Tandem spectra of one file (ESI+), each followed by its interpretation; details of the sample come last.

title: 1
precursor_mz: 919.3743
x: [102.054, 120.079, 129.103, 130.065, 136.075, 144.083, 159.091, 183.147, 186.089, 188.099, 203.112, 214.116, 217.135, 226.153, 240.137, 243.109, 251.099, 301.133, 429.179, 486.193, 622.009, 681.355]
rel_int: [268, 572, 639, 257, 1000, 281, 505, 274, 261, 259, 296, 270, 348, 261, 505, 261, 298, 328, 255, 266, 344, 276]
Fragments with one fitting formula: 130.065 C9H8N+, 102.054 C4H8NO2+. Often a marker: 130.065 (indole methylene); isomers are possible. No formula scored well. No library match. RT = 7.0 min

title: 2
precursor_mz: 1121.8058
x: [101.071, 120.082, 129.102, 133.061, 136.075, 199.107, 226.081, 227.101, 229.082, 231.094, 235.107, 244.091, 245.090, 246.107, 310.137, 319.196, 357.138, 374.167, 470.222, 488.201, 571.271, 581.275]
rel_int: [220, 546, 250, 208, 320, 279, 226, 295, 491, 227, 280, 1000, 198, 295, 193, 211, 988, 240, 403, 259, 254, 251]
Fragments with one fitting formula: 120.082 C8H10N+, 101.071 C4H9N2O+. Often a marker: 120.082 (phenylalanine immonium); isomers are possible. No formula scored well. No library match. RT = 7.1 min

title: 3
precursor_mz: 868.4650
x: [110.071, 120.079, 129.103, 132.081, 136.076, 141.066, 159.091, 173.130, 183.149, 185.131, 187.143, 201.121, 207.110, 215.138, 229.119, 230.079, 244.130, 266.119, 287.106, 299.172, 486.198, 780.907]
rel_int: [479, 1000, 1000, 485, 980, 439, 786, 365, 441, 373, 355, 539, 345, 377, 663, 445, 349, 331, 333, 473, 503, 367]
Fragments with one fitting formula: 132.081 C9H10N+. No formula scored well. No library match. RT = 6.9 min

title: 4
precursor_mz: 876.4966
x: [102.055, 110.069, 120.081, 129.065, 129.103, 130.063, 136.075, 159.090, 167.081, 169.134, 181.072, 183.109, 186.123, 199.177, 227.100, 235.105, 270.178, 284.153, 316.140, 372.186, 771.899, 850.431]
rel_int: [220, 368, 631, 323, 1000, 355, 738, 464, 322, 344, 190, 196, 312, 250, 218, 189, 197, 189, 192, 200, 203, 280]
Fragments with one fitting formula: 120.081 C8H10N+, 102.055 C4H8NO2+. Often a marker: 120.081 (phenylalanine immonium); isomers are possible. No formula scored well. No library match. RT = 7.0 min

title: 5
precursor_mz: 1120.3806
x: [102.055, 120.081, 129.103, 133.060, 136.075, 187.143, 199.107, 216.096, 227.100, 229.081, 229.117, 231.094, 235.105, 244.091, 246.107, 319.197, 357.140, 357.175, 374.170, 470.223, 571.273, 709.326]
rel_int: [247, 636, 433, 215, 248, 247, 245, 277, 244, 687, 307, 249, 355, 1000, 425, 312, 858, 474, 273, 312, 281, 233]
Fragments with one fitting formula: 120.081 C8H10N+, 102.055 C4H8NO2+. Often a marker: 120.081 (phenylalanine immonium); isomers are possible. No formula scored well. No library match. RT = 7.0 min

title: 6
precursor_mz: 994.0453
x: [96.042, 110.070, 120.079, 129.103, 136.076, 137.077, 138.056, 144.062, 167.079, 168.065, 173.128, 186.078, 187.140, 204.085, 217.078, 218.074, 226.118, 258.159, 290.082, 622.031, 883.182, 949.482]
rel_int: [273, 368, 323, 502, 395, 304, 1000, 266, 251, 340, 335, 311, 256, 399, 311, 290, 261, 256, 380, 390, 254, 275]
Fragments with one fitting formula: 138.056 C7H8NO2+. No formula scored well. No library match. RT = 7.7 min

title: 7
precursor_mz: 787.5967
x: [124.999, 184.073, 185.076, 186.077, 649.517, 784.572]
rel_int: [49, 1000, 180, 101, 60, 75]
Tentative composition C44H85NO8P+. The selected precursor is its M+1 isotope peak. Confidence 0.56. RT = 13.2 min

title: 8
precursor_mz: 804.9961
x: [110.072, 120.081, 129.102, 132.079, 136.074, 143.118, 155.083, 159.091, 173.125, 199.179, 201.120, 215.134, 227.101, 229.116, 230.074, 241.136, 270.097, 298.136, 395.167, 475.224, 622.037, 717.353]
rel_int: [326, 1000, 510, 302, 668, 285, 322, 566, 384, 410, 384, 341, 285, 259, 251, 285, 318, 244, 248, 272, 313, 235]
Fragments with one fitting formula: 143.118 C7H15N2O+, 120.081 C8H10N+. Often a marker: 120.081 (phenylalanine immonium); isomers are possible. No formula scored well. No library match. RT = 7.0 min

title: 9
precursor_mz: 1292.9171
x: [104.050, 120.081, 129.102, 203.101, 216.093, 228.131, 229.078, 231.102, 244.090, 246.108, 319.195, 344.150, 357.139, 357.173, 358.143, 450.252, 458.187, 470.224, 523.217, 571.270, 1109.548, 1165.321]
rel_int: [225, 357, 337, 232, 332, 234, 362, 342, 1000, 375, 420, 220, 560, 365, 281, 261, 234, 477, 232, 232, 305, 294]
Fragments with one fitting formula: 120.081 C8H10N+, 104.050 C7H6N+. Often a marker: 120.081 (phenylalanine immonium); isomers are possible. No formula scored well. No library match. RT = 7.1 min

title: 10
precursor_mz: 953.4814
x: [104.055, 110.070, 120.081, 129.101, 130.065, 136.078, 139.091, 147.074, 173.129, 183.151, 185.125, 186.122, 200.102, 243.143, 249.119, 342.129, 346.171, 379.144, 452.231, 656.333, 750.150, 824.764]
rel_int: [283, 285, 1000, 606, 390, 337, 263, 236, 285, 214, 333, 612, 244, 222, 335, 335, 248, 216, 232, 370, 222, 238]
Fragments with one fitting formula: 130.065 C9H8N+, 120.081 C8H10N+. Often a marker: 130.065 (indole methylene), 120.081 (phenylalanine immonium); isomers are possible. No formula scored well. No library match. RT = 6.9 min

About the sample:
Organism: Mus musculus
Acquired on: maXis
Preparation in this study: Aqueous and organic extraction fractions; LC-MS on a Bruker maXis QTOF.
Extract: aqueous
Data set: Mouse dataset
